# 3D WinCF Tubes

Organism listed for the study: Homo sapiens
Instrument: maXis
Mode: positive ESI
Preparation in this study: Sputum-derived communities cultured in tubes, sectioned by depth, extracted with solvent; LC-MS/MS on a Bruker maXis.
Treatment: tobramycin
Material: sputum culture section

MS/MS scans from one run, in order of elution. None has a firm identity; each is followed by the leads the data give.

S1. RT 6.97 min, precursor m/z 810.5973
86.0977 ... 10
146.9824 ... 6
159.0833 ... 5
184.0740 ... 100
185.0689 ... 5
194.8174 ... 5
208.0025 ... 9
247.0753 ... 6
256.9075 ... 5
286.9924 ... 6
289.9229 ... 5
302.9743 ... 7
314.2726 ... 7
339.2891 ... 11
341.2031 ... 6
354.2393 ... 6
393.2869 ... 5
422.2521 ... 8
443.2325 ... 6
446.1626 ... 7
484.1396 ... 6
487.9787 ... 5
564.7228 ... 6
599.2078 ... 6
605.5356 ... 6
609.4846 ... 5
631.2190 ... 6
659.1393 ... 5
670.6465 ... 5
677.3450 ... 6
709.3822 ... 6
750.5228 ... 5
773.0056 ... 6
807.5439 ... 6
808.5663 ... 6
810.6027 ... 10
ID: Likely the lipid PC 38:4 (C46H84NO8P, [M+H]+).
Peak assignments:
  m/z 810.6027 C46H85NO8P+ precursor
  m/z 670.6465 C45H84NO2+ loss of CHO6P
  m/z 609.4846 C33H70O7P+
  m/z 339.2891 C21H39O3+
  m/z 286.9924 C10H8O8P+
  m/z 247.0753 C17H11O2+
  m/z 146.9824 C4H4O4P+

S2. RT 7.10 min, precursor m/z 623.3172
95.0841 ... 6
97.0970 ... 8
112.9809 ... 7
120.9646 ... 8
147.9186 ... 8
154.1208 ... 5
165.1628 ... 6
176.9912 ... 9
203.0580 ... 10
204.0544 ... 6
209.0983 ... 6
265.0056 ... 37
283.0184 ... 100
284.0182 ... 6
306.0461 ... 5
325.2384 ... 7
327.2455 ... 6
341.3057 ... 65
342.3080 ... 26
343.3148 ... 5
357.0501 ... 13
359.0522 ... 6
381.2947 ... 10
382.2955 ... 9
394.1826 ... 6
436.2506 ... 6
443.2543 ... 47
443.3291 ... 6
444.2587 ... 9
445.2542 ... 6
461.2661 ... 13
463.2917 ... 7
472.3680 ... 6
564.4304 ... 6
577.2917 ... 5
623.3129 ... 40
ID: A weak lead: LPI 18:0, C27H53O12P, [M+Na]+.
Peak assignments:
  m/z 623.3129 C27H53NaO12P+ precursor
  m/z 443.2543 C21H41NaO6P+ loss of C6H12O6
  m/z 381.2947 C21H42NaO4+
  m/z 341.3057 C21H41O3+
  m/z 325.2384 C19H33O4+
  m/z 176.9912 C3H7NaO5P+
  m/z 165.1628 C12H21+

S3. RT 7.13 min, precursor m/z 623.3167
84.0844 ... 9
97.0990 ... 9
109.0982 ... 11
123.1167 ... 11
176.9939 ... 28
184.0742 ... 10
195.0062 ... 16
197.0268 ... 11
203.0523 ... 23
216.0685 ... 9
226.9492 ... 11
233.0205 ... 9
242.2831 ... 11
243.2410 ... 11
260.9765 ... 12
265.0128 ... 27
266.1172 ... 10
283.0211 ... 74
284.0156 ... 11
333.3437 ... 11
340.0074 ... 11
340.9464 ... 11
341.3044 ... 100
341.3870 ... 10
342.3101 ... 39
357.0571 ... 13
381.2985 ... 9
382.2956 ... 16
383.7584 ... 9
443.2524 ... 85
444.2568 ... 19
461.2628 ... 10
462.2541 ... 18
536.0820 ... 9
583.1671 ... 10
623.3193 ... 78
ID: A weak lead: LPI 18:0, C27H53O12P, [M+Na]+.
Peak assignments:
  m/z 623.3193 C27H53NaO12P+ precursor
  m/z 461.2628 C21H43NaO7P+ loss of C6H10O5
  m/z 443.2524 C21H41NaO6P+ loss of C6H12O6
  m/z 341.3044 C21H41O3+
  m/z 203.0523 C6H12NaO6+
  m/z 197.0268 C5H9O8+
  m/z 123.1167 C9H15+

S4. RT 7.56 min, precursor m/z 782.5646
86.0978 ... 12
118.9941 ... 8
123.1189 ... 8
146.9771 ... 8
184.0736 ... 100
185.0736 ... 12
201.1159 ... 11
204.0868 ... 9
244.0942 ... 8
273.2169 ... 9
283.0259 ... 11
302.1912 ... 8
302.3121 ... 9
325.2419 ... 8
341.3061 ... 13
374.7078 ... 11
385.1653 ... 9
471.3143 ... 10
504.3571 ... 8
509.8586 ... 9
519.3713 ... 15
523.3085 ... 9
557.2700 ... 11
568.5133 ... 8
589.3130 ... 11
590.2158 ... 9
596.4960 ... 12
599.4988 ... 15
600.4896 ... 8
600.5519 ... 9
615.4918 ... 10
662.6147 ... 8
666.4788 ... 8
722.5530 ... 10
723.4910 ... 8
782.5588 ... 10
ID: Likely the lipid PC 36:4 (C44H80NO8P, [M+H]+). This scan alone may not settle the call.
Peak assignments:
  m/z 782.5588 C44H81NO8P+ precursor
  m/z 723.4910 C41H72O8P+ loss of C3H9N
  m/z 666.4788 C38H69NO6P+ loss of C6H12O2
  m/z 599.4988 C39H67O4+ loss of C5H14NO4P
  m/z 596.4960 C32H71NO6P+ loss of C12H10O2
  m/z 504.3571 C30H51NO3P+
  m/z 302.1912 C22H24N+
  m/z 204.0868 C8H14NO5+

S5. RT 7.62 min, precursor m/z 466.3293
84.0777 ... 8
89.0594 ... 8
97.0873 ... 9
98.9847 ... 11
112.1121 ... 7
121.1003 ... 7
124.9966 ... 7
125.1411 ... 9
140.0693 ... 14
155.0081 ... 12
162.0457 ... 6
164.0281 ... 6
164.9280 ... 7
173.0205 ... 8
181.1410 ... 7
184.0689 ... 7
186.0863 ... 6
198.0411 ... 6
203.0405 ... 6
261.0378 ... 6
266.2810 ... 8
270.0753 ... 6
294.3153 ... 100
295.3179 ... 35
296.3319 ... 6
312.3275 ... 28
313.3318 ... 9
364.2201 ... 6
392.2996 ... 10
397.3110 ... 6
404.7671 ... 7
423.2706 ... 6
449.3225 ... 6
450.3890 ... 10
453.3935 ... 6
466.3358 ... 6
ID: A weak lead: LPE O-18:1, C23H48NO6P, [M+H]+.
Peak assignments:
  m/z 312.3275 C20H42NO+ loss of C3H7O5P
  m/z 296.3319 C20H42N+ loss of C3H7O6P
  m/z 294.3153 C20H40N+ loss of C3H9O6P
  m/z 266.2810 C18H36N+
  m/z 173.0205 C3H10O6P+
  m/z 140.0693 C7H10NO2+
  m/z 121.1003 C9H13+
  m/z 112.1121 C7H14N+
  m/z 98.9847 H4O4P+

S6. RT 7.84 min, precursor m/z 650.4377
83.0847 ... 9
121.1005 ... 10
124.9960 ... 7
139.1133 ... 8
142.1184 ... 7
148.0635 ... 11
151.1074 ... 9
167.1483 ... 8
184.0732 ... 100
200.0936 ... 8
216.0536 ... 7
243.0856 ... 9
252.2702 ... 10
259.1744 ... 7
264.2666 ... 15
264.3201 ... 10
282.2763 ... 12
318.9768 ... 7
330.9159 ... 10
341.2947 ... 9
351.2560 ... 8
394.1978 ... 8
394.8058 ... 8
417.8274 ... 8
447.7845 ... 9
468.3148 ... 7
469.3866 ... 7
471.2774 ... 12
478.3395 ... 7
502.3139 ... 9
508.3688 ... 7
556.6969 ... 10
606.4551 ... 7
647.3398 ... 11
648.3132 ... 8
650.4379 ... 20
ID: A weak lead: PC 25:1;O, C33H64NO9P, [M+H]+.
Peak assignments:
  m/z 650.4379 C33H65NO9P+ precursor
  m/z 502.3139 C22H49NO9P+ loss of C11H16
  m/z 469.3866 C28H53O5+ loss of C5H12NO4P
  m/z 394.1978 C17H33NO7P+
  m/z 282.2763 C18H36NO+
  m/z 264.2666 C18H34N+
  m/z 243.0856 C11H15O6+
  m/z 121.1005 C9H13+
  m/z 83.0847 C6H11+

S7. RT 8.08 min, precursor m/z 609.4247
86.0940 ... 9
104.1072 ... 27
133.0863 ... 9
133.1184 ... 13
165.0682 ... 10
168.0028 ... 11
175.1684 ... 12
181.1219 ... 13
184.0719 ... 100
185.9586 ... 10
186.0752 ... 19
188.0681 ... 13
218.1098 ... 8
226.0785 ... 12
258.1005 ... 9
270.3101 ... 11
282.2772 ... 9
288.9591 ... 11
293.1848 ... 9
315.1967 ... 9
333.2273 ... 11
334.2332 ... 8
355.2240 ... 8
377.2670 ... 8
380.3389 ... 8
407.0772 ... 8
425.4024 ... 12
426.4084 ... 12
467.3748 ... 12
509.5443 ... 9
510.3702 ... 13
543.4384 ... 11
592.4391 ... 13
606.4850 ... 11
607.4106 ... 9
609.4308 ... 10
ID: A weak lead: PC 22:1, C30H58NO8P, [M+NH4]+.
Peak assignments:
  m/z 510.3702 C29H53NO4P+ loss of CH9NO4
  m/z 355.2240 C16H36O6P+
  m/z 282.2772 C18H36NO+
  m/z 188.0681 C4H15NO5P+
  m/z 181.1219 C11H17O2+
  m/z 175.1684 C10H23O2+
  m/z 104.1072 C5H14NO+

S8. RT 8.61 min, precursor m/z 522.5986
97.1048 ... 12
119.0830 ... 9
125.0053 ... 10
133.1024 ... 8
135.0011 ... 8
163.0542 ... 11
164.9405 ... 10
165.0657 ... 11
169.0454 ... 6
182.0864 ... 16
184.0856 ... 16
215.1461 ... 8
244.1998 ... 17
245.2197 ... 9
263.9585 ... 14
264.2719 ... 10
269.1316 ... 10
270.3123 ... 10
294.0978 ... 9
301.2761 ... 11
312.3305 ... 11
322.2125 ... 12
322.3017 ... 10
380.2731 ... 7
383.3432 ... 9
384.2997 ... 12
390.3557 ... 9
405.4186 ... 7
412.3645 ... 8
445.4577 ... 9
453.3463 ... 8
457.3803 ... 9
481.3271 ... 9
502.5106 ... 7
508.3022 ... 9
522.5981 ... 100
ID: Ion formula probably C36H76N+. This scan alone may not settle the call. Some main peaks are unassigned, so the spectrum may be mixed.

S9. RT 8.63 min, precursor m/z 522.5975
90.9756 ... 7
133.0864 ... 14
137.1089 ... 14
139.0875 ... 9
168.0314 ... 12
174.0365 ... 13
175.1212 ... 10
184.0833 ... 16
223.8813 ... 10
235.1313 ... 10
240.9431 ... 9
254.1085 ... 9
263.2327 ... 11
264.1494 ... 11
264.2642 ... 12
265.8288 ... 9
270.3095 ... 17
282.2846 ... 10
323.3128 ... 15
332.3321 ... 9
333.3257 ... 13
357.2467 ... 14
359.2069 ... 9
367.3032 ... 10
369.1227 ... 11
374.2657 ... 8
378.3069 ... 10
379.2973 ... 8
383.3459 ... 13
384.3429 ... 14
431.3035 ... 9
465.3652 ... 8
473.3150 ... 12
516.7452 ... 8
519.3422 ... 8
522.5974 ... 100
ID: Ion formula probably C36H76N+. Some main peaks are unassigned, so the spectrum may be mixed.

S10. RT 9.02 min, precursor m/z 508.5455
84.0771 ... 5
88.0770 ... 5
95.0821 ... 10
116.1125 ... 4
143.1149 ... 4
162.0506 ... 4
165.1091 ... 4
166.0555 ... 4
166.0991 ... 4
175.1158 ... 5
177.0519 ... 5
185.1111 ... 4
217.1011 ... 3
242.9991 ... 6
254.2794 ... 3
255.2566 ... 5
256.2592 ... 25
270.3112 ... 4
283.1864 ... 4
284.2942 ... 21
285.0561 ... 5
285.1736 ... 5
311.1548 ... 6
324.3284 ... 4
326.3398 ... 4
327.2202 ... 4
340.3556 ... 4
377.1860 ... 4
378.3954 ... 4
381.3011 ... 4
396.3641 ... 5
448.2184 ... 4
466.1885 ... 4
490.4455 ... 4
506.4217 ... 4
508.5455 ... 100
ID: Ion formula probably C34H70NO+.

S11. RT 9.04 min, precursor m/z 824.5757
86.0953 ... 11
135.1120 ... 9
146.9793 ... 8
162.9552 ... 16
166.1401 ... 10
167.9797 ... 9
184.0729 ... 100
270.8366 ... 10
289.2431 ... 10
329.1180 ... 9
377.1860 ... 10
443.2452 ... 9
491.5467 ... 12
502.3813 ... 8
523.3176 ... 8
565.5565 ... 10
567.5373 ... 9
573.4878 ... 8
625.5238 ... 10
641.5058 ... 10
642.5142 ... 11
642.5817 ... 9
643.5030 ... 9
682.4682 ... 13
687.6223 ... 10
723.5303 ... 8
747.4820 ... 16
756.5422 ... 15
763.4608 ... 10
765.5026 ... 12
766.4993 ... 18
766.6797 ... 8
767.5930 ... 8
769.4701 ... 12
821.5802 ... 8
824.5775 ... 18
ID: Ion formula probably C46H83NO9P+.
Peak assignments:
  m/z 824.5775 C46H83NO9P+ precursor
  m/z 766.4993 C42H73NO9P+ loss of C4H10
  m/z 765.5026 C43H74O9P+ loss of C3H9N
  m/z 723.5303 C42H76O7P+ loss of C4H7NO2
  m/z 687.6223 C45H83O4+ loss of CNO5P
  m/z 642.5817 C42H76NO3+ loss of C4H7O6P
  m/z 573.4878 C37H65O4+
  m/z 523.3176 C29H48O6P+
  m/z 329.1180 C22H17O3+
  m/z 86.0953 C5H12N+

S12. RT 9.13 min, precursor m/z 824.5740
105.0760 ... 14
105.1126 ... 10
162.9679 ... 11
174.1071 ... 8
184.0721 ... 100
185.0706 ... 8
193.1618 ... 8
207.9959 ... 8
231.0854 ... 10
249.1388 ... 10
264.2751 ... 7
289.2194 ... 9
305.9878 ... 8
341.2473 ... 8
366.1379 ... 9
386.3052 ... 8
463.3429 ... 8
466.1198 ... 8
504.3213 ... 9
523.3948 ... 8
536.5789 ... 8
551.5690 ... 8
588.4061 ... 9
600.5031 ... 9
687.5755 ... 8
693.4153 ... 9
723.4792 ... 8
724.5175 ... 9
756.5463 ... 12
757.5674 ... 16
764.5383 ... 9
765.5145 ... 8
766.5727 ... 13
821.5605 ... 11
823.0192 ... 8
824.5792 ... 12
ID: A weak lead: PC 38:5;O, C46H82NO9P, [M+H]+. This scan alone may not settle the call.
Peak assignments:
  m/z 824.5792 C46H83NO9P+ precursor
  m/z 766.5727 C44H81NO7P+ loss of C2H2O2
  m/z 757.5674 C43H82O8P+ loss of C3HNO
  m/z 756.5463 C42H79NO8P+ loss of C4H4O
  m/z 536.5789 C36H74NO+
  m/z 523.3948 C31H55O6+
  m/z 504.3213 C29H47NO4P+
  m/z 463.3429 C28H47O5+
  m/z 386.3052 C25H40NO2+
  m/z 341.2473 C23H33O2+
  m/z 231.0854 C10H15O6+

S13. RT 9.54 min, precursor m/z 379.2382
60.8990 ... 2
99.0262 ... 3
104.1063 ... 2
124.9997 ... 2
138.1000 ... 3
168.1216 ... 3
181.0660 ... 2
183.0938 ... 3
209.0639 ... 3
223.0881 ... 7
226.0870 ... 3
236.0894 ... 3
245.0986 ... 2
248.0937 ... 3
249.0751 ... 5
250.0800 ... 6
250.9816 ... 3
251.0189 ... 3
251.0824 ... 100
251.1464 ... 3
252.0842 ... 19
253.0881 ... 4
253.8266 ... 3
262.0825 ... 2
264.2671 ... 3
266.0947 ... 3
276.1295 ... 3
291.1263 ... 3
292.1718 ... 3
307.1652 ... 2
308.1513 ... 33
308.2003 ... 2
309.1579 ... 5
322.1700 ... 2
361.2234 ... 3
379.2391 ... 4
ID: Likely formula C24H30N2O2 ([M+H]+, ion C24H31N2O2+). This scan alone may not settle the call.
Ranked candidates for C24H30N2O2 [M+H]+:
  1,4-bis(pentylamino)anthracene-9,10-dione, CCCCCNc1ccc(NCCCCC)c2c1C(=O)c1ccccc1C2=O, p=0.24
  CCCCNc1ccc(N(C)CCC(C)C)c2c1C(=O)c1ccccc1C2=O (in silico), p=0.03
  CCCCCNc1ccc(NCCC(C)C)c2c1C(=O)c1ccccc1C2=O (in silico), p=0.03
  not listed, p=0.70
Peak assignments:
  m/z 379.2391 C24H31N2O2+ precursor
  m/z 309.1579 C19H21N2O2+ loss of C5H10
  m/z 251.0824 C15H11N2O2+ loss of C9H20

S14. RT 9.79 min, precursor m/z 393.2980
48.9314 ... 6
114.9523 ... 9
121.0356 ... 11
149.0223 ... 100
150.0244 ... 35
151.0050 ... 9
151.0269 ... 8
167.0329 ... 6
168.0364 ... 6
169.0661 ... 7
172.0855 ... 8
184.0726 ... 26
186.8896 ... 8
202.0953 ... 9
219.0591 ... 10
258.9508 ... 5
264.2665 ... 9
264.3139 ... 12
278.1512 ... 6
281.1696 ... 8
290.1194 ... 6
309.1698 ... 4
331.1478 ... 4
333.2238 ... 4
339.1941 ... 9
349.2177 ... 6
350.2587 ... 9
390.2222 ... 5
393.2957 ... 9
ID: Ion formula probably C22H42NaO4+. This scan alone may not settle the call.

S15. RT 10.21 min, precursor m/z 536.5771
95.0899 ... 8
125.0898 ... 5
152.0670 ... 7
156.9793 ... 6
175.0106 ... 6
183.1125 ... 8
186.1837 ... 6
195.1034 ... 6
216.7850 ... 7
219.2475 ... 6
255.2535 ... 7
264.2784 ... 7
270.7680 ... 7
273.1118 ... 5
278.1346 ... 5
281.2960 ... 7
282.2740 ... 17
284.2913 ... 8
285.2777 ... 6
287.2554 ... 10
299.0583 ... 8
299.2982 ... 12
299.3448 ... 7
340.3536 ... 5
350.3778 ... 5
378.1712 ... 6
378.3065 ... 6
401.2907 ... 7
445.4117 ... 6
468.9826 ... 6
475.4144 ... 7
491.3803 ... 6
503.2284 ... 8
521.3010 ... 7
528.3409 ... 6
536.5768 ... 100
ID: Ion formula probably C36H74NO+. This scan alone may not settle the call.

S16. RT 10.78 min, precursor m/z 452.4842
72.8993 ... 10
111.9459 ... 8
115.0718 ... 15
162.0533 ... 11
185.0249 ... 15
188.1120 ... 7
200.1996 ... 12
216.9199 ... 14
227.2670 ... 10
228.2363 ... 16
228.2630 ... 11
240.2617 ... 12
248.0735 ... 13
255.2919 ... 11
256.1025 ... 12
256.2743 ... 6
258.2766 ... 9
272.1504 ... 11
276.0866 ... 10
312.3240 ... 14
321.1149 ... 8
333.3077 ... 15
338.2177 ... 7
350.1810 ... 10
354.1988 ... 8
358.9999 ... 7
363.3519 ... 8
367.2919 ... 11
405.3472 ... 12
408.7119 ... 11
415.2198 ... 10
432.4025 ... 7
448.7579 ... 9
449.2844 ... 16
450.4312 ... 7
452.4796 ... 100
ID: Ion formula probably C30H62NO+. This scan alone may not settle the call.
